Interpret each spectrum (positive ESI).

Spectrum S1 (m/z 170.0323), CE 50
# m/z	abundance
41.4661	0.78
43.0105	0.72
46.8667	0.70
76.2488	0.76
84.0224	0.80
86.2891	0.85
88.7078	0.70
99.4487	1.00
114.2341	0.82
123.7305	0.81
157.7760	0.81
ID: The ion is C4H9KN3O2+. This ion alone may not settle the call. Much of the strong signal is not assigned to this ion. tR 8.9 min.

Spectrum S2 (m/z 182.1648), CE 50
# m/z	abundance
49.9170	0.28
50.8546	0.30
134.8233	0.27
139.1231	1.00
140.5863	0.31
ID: Ion C10H20N3+, likely [M+H]+ of C10H19N3; structure open. Much of the strong signal is not assigned to this ion. tR 8.9 min.

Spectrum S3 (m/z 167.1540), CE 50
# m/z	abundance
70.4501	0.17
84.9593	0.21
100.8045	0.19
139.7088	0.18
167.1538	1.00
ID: The ion is C10H19N2+. A better scan would help confirm this. tR 8.9 min.

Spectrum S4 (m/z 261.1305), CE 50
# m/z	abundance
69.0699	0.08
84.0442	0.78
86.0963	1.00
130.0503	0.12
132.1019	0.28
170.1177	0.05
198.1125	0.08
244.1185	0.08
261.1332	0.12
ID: By mass alone: 132.1019 C6H14NO2+, 86.0963 C5H12N+, 84.0442 C4H6NO+, 69.0699 C5H9+. Possible markers: 86.0963 (leucine or isoleucine immonium), 84.0442 (glutamate or glutamine fragment). No formula scored well. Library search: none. The spectrum may be mixed. tR 8.9 min.

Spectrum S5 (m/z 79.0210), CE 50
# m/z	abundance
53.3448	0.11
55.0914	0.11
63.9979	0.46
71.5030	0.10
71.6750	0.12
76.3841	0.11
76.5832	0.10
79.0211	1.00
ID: The ion is C2H7OS+. A better scan would help confirm this. tR 8.9 min.

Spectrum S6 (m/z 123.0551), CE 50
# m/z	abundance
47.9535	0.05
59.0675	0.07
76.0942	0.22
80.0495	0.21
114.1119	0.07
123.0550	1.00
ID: Best ion formula, uncertain: C6H7N2O+. tR 8.9 min.

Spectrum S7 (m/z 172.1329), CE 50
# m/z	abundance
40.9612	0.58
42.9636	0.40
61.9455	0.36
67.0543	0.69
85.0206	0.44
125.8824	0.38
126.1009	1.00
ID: The ion is C9H18NO2+. Much of the strong signal is not assigned to this ion. tR 8.9 min.

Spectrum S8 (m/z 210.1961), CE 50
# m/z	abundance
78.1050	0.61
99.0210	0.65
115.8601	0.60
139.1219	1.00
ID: Best ion formula, uncertain: C12H24N3+. A better scan would help confirm this. Much of the strong signal is not assigned to this ion. tR 8.9 min.

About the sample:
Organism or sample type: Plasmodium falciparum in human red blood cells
Mass spectrometer: Thermo Orbitrap Exploris 240
Material: red blood cells
Health: infected
Strain: PfD7-GFP
Treatment: vehicle (DMSO)
Time: 8 h
Run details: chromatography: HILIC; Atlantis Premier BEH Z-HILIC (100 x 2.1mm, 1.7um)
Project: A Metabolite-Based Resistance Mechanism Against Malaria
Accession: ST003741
